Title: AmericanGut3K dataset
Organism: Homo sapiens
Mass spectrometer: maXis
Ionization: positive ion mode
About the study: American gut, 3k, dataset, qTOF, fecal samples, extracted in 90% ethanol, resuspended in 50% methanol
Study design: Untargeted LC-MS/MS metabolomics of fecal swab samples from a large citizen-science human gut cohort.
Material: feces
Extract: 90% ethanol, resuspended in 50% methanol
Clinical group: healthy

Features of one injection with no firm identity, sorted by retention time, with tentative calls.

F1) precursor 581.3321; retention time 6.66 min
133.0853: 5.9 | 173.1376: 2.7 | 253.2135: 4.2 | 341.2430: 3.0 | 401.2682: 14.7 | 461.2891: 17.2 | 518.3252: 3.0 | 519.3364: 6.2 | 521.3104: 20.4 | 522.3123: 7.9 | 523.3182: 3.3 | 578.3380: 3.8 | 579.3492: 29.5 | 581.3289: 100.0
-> Best ion formula, uncertain: C29H50NaO10+.

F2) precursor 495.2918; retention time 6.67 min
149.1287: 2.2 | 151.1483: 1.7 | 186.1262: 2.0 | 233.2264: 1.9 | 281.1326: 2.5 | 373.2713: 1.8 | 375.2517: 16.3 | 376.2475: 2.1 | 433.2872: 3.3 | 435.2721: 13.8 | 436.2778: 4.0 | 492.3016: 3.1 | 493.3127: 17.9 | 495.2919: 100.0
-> Ion C25H44NaO8+, likely [M+Na]+ of C25H44O8; structure open. (p = 0.92).
Annotated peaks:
  151.1483 C11H19+
  233.2264 C17H29+
  495.2919 precursor

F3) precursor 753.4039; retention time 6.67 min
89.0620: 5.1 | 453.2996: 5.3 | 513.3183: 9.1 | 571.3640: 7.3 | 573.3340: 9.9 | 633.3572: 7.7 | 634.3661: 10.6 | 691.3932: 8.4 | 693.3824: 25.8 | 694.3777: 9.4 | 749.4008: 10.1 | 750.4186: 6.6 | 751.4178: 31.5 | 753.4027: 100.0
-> Precursor loses C2H4O2 to 693.3824.

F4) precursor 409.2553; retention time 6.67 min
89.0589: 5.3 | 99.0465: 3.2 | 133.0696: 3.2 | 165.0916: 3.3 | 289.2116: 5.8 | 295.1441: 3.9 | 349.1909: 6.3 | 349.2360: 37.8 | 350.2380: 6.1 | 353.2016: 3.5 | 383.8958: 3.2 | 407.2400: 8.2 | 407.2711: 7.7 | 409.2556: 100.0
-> Best ion formula, uncertain: C21H38NaO6+. (p = 0.70).
Annotated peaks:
  165.0916 C10H13O2+
  289.2116 C17H30NaO2+
  409.2556 precursor

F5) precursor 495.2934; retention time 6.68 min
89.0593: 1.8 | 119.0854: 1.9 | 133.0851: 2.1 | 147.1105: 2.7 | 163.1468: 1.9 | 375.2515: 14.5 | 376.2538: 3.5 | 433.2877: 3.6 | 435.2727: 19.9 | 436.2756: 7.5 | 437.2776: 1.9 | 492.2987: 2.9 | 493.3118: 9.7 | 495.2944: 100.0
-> Best ion formula, uncertain: C25H44NaO8+. A better scan would help confirm this. (p = 0.83).
Annotated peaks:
  89.0593 C4H9O2+
  119.0854 C9H11+
  163.1468 C12H19+
  495.2944 precursor

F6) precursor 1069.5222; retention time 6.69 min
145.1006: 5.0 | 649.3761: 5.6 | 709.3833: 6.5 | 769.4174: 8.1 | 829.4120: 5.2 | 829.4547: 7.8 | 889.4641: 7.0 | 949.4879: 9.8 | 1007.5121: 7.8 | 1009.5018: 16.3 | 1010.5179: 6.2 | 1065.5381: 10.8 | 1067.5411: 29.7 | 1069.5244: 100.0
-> Best ion formula, uncertain: C51H82NaO22+. A better scan would help confirm this. (p = 0.81).
Annotated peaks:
  145.1006 C11H13+
  709.3833 C30H61O18+
  829.4120 C39H66NaO17+
  1007.5121 C50H80NaO19+ loss of CH2O3
  1069.5244 precursor

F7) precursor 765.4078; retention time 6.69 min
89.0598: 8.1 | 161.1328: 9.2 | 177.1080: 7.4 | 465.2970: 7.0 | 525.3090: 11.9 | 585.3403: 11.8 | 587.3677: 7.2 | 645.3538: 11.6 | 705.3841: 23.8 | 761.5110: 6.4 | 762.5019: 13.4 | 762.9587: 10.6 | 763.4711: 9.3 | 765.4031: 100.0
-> Precursor loses C2H4O2 to 705.3841, C6H12O6 to 585.3403. Fragments with one fitting formula: 161.1328 C12H17+, 89.0598 C4H9O2+.

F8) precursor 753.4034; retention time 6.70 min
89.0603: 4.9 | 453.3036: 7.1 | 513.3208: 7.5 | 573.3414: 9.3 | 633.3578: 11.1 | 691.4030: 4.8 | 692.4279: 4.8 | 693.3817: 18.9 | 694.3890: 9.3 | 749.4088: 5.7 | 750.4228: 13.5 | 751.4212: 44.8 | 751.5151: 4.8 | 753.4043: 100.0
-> Precursor loses C2H4O2 to 693.3817, C6H12O6 to 573.3414. Fragments with one fitting formula: 89.0603 C4H9O2+.

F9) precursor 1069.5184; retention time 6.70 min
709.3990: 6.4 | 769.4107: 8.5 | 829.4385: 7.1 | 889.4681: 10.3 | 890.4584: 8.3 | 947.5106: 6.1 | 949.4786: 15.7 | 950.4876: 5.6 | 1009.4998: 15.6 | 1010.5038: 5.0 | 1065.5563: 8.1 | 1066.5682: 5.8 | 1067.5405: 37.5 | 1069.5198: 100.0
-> Best ion formula, uncertain: C51H82NaO22+. A better scan would help confirm this. (p = 0.81).
Annotated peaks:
  769.4107 C41H62NaO12+
  890.4584 C45H71NaO16+•
  1069.5198 precursor

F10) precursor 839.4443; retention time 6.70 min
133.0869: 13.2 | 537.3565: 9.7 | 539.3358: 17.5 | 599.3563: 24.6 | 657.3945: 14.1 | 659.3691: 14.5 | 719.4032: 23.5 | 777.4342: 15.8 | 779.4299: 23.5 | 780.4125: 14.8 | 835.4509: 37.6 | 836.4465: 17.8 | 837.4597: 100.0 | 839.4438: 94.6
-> Best ion formula, uncertain: C41H68NaO16+. A better scan would help confirm this.

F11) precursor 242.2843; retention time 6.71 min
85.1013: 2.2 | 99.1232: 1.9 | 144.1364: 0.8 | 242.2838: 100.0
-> Composition C16H36N+; not identified further.

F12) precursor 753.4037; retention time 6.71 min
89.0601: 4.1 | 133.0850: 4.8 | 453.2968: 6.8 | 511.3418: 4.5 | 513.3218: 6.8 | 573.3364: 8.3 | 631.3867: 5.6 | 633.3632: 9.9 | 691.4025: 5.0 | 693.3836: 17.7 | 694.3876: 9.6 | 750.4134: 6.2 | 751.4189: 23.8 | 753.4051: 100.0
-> Precursor loses C2H4O2 to 693.3836, C6H12O6 to 573.3364. Fragments with one fitting formula: 89.0601 C4H9O2+.

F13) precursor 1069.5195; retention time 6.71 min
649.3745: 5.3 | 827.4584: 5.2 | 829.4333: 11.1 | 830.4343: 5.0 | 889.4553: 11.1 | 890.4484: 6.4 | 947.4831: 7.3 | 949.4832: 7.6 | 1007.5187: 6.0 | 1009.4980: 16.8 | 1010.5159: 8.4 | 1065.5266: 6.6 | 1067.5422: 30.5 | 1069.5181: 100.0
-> Best ion formula, uncertain: C51H82NaO22+. (p = 0.63).
Annotated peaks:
  889.4553 C45H70NaO16+
  949.4832 C49H73O18+
  1007.5187 C50H80NaO19+ loss of CH2O3
  1069.5181 precursor

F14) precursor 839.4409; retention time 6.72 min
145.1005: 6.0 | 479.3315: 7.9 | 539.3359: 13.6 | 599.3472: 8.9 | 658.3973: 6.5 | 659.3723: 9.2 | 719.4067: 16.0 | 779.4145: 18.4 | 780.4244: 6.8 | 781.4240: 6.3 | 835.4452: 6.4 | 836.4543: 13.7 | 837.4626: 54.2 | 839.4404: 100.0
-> Best ion formula, uncertain: C41H68NaO16+. A better scan would help confirm this.

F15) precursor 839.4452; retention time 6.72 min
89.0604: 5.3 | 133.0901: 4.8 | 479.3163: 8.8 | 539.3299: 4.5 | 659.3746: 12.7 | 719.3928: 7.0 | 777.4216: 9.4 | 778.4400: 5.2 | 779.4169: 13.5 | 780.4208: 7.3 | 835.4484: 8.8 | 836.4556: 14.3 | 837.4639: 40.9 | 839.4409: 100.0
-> Best ion formula, uncertain: C41H68NaO16+. A better scan would help confirm this.

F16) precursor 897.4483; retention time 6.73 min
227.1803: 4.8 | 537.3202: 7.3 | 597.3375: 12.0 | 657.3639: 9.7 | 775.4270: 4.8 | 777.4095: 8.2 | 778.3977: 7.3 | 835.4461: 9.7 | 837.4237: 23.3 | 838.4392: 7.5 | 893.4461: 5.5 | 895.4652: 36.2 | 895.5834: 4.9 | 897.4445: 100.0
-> Best ion formula, uncertain: C43H70NaO18+. A better scan would help confirm this. (p = 0.79).
Annotated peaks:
  227.1803 C17H23+
  597.3375 C33H50NaO8+
  835.4461 C42H68NaO15+ loss of CH2O3
  837.4237 C41H66NaO16+ loss of C2H4O2
  897.4445 precursor

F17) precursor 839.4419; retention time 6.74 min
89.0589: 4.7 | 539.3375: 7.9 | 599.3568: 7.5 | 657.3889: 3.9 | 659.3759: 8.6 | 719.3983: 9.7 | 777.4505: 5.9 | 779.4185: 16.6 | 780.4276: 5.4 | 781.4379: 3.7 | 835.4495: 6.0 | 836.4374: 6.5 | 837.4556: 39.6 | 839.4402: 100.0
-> Best ion formula, uncertain: C41H68NaO16+. A better scan would help confirm this.

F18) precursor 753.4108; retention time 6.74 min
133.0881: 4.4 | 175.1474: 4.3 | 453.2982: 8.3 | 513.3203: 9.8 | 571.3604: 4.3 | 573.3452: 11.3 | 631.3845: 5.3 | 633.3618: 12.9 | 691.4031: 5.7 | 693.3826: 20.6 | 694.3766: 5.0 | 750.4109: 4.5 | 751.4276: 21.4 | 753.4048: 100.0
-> Precursor loses C6H12O6 to 573.3452.

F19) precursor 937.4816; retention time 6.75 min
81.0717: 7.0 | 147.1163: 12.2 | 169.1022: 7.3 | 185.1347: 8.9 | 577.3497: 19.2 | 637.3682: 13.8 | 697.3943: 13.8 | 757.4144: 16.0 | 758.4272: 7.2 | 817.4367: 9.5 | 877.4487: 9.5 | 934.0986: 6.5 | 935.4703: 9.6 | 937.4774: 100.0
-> Best ion formula, uncertain: C46H74NaO18+. A better scan would help confirm this. (p = 0.71).
Annotated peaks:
  147.1163 C11H15+
  577.3497 C34H50NaO6+
  637.3682 C36H54NaO8+
  757.4144 C40H62NaO12+
  877.4487 C44H70NaO16+ loss of C2H4O2

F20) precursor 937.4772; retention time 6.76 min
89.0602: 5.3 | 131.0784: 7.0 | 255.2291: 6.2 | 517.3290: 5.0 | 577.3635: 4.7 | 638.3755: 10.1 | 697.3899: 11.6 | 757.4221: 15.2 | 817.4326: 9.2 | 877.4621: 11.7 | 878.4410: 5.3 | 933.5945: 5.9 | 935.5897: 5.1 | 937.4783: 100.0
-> Best ion formula, uncertain: C46H74NaO18+. A better scan would help confirm this.

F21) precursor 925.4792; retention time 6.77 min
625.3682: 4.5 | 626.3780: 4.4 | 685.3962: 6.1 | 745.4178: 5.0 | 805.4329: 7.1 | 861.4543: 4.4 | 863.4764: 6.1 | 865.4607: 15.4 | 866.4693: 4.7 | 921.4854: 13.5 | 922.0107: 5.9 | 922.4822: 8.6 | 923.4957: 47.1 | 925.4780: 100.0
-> Best ion formula, uncertain: C45H74NaO18+. A better scan would help confirm this.

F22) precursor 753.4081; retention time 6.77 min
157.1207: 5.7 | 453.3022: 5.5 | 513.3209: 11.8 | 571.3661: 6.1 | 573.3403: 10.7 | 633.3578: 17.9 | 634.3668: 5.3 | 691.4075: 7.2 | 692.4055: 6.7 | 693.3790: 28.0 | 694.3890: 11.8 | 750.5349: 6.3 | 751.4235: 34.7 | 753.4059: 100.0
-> Precursor loses C6H12O6 to 573.3403.

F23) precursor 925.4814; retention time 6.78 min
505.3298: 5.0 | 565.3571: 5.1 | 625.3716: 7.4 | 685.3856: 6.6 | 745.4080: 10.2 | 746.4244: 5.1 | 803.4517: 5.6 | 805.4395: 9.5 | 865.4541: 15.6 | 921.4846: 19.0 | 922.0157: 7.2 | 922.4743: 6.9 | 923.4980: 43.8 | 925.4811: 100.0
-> Best ion formula, uncertain: C45H74NaO18+. A better scan would help confirm this.

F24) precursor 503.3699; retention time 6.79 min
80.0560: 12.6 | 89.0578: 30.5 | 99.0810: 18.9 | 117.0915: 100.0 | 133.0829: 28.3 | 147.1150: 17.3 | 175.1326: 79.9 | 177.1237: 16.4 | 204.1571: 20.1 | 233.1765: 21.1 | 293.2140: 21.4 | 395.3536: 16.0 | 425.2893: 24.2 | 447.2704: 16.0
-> Best ion formula, uncertain: C31H51O5+. A better scan would help confirm this.

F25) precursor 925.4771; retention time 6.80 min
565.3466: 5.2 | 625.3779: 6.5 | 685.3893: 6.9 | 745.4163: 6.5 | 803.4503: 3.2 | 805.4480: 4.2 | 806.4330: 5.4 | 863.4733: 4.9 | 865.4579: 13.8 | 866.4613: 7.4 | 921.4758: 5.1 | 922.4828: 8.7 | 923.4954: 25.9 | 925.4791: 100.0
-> Best ion formula, uncertain: C45H74NaO18+. (p = 0.60).
Annotated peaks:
  565.3466 C33H50NaO6+
  685.3893 C37H58NaO10+
  803.4503 C42H68NaO13+
  806.4330 C39H66O17+•
  863.4733 C44H72NaO15+ loss of CH2O3
  925.4791 precursor

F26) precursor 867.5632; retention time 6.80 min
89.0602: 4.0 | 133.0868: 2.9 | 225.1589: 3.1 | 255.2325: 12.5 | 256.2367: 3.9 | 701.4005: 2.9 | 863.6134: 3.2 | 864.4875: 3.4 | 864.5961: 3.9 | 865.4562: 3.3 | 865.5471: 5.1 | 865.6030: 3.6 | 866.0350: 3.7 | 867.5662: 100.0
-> Best ion formula, uncertain: C42H84NaO16+. This ion alone may not settle the call.

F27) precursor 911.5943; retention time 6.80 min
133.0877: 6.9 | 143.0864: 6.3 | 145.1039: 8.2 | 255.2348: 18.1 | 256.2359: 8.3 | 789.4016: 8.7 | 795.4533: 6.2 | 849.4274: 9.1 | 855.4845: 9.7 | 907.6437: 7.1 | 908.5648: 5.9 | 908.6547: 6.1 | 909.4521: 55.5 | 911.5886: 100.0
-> Best ion formula, uncertain: C62H80NaO4+. This ion alone may not settle the call.

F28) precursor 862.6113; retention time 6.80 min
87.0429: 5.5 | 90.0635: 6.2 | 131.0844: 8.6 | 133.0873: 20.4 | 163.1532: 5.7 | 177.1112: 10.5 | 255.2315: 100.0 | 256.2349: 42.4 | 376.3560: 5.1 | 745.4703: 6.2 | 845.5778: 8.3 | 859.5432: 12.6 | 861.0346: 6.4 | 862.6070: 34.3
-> [M+NH4]+ of C42H84O16; a weak lead is CCCCCCCCCCCCCC(=O)OCCOCCOCCOCCOCCOCCOCCOCCOCCOCCOCCOCCOCCOCCO or something close to it. A better scan would help confirm this. (p = 0.68).
Annotated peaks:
  87.0429 C4H7O2+
  131.0844 C10H11+
  255.2315 C16H31O2+
  376.3560 C25H46NO+
  845.5778 C42H85O16+ loss of NH3
  862.6070 precursor
Possible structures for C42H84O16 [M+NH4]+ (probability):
  CCCCCCCCCCCCCC(=O)OCCOCCOCCOCCOCCOCCOCCOCCOCCOCCOCCOCCOCCOCCO (68%)
  other (32%)

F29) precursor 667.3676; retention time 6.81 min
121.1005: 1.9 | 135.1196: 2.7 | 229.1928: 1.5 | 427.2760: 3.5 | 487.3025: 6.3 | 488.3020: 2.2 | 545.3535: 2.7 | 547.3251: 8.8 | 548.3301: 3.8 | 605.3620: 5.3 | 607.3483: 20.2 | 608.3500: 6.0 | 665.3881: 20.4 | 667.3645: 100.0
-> Precursor loses C2H4O2 to 607.3483, C6H12O6 to 487.3025. Fragments with one fitting formula: 121.1005 C9H13+.
